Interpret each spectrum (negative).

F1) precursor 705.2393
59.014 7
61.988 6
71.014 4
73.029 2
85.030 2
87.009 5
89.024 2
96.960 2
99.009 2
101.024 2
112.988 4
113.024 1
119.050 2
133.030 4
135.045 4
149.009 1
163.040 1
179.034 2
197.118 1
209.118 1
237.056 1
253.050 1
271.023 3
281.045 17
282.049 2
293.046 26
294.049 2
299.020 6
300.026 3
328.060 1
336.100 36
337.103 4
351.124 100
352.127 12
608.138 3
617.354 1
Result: The ion is C34H41O16-. Collision energy 27.5.

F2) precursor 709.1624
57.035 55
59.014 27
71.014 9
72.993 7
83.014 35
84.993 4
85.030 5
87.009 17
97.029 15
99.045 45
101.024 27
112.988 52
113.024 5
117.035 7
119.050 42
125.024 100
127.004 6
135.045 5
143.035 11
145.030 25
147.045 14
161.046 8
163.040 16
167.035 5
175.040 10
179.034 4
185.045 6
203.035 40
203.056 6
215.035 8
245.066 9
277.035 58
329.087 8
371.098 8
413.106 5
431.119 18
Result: Ion C31H33O19-, likely [M-H]- of C31H34O19; structure open. (p = 0.85). Collision energy 27.5.
Peak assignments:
  57.035: C3H5O-
  59.014: C2H3O2-
  71.014: C3H3O2-
  72.993: C2HO3-
  83.014: C4H3O2-
  84.993: C3HO3-
  85.030: C4H5O2-
  87.009: C3H3O3-
  97.029: C5H5O2-
  99.045: C5H7O2-
  101.024: C4H5O3-
  112.988: C4HO4-
  113.024: C5H5O3-
  117.035: C8H5O-
  119.050: C8H7O-
  125.024: C6H5O3-
  127.004: C5H3O4-
  135.045: C8H7O2-
  143.035: C6H7O4-
  145.030: C9H5O2-
  147.045: C9H7O2-
  161.046: C6H9O5-
  163.040: C9H7O3-
  167.035: C8H7O4-
  175.040: C10H7O3-
  185.045: C8H9O5-
  203.035: C11H7O4-
  215.035: C12H7O4-
  277.035: C13H9O7-
  371.098: C16H19O10-

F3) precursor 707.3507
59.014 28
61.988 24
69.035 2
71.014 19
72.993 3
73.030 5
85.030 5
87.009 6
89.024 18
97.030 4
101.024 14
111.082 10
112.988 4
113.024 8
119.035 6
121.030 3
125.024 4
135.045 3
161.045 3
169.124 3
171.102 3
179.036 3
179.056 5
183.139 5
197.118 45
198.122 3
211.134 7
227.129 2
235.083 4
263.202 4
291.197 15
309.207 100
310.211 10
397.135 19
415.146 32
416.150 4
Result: Ion formula probably C33H55O16-. (p = 0.68). Collision energy 27.5.
Peak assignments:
  59.014: C2H3O2-
  71.014: C3H3O2-
  73.030: C3H5O2-
  85.030: C4H5O2-
  87.009: C3H3O3-
  89.024: C3H5O3-
  101.024: C4H5O3-
  111.082: C7H11O-
  112.988: C4HO4-
  113.024: C5H5O3-
  119.035: C4H7O4-
  183.139: C11H19O2-
  197.118: C11H17O3-
  211.134: C12H19O3-
  263.202: C17H27O2-
  291.197: C18H27O3-
  309.207: C18H29O4-
  415.146: C15H27O13-

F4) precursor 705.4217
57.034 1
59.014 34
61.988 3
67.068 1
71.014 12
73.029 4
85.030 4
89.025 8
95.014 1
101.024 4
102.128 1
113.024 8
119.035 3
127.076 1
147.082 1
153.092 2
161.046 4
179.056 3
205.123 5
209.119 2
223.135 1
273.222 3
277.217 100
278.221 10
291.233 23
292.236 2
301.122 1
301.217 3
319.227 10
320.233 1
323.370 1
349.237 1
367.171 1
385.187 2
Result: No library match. Formula: undetermined. Fragments with one fitting formula: 113.024 C5H5O3-, 89.025 C3H5O3-, 71.014 C3H3O2-, 59.014 C2H3O2-. Collision energy 27.5.

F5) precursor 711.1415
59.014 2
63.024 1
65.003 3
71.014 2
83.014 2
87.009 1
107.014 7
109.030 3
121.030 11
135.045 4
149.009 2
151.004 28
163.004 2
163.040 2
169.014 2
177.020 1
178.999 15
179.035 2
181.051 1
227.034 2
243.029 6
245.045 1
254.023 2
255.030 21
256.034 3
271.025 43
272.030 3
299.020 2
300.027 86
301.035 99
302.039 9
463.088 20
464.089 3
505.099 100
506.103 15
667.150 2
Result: Ion C30H31O20-, likely [M-H]- of C30H32O20; structure open. Collision energy 27.5.

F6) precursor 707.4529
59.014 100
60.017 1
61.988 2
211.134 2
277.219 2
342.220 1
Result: Ion formula probably C43H63O8-. (p = 0.53). Collision energy 27.5.
Peak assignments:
  59.014: C2H3O2-

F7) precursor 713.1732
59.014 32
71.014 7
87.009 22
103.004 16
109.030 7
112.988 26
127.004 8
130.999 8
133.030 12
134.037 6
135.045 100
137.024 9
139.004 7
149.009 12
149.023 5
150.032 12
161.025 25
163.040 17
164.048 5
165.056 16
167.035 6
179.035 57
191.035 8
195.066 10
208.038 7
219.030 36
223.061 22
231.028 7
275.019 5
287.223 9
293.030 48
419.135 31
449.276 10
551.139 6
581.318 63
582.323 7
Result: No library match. Formula: undetermined. Fragments with one fitting formula: 137.024 C7H5O3-, 127.004 C5H3O4-, 109.030 C6H5O2-, 103.004 C3H3O4-, 87.009 C3H3O3-, 71.014 C3H3O2-, 59.014 C2H3O2-. Collision energy 27.5.

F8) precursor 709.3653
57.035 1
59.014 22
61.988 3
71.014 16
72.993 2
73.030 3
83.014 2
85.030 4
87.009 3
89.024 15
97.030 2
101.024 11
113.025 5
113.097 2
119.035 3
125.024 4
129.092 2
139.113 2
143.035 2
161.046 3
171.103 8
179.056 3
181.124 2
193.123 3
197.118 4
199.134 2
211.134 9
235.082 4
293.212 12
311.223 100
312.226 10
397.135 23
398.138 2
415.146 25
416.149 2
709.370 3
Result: Ion formula probably C33H57O16-. (p = 0.56). Collision energy 27.5.
Peak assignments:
  59.014: C2H3O2-
  71.014: C3H3O2-
  89.024: C3H5O3-
  101.024: C4H5O3-
  113.025: C5H5O3-
  171.103: C9H15O3-
  211.134: C12H19O3-
  293.212: C18H29O3-
  311.223: C18H31O4-
  709.370: C33H57O16- (precursor)

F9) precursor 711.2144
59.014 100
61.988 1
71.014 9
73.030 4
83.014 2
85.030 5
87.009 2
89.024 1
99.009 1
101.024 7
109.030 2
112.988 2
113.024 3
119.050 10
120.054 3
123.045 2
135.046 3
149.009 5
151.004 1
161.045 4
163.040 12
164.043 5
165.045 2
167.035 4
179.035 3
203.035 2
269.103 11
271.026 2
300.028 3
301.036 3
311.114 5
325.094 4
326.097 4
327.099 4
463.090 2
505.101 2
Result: Ion C32H39O18-, likely [M+HCOO]- of C31H38O16; structure open. (p = 0.71). Collision energy 27.5.
Peak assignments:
  59.014: C2H3O2-
  71.014: C3H3O2-
  73.030: C3H5O2-
  85.030: C4H5O2-
  101.024: C4H5O3-
  119.050: C8H7O-
  149.009: C4H5O6-
  161.045: C6H9O5-
  163.040: C9H7O3-
  167.035: C8H7O4-
  311.114: C15H19O7-
  325.094: C15H17O8-

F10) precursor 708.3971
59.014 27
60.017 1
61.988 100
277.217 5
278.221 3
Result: Ion formula probably C37H58NO12-. (p = 0.81). Collision energy 27.5.
Peak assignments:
  59.014: C2H3O2-

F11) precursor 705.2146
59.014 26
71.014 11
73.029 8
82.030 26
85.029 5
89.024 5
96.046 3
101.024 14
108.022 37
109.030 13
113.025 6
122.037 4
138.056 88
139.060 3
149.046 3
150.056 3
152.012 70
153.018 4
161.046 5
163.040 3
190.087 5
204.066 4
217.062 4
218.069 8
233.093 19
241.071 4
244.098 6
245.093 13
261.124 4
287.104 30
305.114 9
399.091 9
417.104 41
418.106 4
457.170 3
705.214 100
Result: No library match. Formula: undetermined. Fragments with one fitting formula: 161.046 C6H9O5-, 138.056 C7H8NO2-, 113.025 C5H5O3-, 109.030 C6H5O2-, 101.024 C4H5O3-, 89.024 C3H5O3-, 85.029 C4H5O2-, 82.030 C4H4NO-, 73.029 C3H5O2-, 71.014 C3H3O2-, 59.014 C2H3O2-. Collision energy 27.5.

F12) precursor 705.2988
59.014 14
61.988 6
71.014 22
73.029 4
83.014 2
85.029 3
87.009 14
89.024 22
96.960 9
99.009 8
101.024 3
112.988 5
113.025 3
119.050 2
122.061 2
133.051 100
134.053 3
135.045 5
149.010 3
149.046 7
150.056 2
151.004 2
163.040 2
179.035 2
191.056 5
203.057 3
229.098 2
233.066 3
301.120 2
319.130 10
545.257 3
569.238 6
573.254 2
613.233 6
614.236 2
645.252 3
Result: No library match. Formula: undetermined. Fragments with one fitting formula: 149.046 C5H9O5-, 133.051 C5H9O4-, 99.009 C4H3O3-, 89.024 C3H5O3-, 87.009 C3H3O3-, 71.014 C3H3O2-, 59.014 C2H3O2-. Collision energy 27.5.

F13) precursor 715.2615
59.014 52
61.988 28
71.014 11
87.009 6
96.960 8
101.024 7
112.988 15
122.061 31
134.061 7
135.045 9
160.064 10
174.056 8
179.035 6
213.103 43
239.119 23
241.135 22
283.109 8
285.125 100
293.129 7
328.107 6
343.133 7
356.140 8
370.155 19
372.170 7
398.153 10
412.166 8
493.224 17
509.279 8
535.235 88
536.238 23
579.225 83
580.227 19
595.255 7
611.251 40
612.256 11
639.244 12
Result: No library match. Formula: undetermined. Fragments with one fitting formula: 134.061 C8H8NO-, 122.061 C7H8NO-, 101.024 C4H5O3-, 87.009 C3H3O3-, 71.014 C3H3O2-, 59.014 C2H3O2-. Collision energy 27.5.

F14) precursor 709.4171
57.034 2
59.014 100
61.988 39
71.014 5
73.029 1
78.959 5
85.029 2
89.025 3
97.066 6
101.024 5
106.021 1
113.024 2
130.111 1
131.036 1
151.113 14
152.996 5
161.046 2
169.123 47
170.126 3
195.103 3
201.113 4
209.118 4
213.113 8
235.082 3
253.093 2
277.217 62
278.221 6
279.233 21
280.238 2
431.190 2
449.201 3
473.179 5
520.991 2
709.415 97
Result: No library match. Formula: undetermined. Fragments with one fitting formula: 169.123 C10H17O2-, 101.024 C4H5O3-, 97.066 C6H9O-, 71.014 C3H3O2-, 59.014 C2H3O2-. Collision energy 27.5.

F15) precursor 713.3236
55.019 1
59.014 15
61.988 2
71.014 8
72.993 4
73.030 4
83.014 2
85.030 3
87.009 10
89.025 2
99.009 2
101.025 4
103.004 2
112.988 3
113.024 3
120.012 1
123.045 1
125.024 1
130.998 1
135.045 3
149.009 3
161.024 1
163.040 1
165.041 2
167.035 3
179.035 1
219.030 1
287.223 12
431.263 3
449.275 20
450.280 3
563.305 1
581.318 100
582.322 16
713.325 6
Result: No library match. Formula: undetermined. Fragments with one fitting formula: 87.009 C3H3O3-, 71.014 C3H3O2-, 59.014 C2H3O2-. Collision energy 27.5.

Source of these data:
Source given for the study: Pterocarpus macrocarpus
MS platform: Q Exactive
Dataset: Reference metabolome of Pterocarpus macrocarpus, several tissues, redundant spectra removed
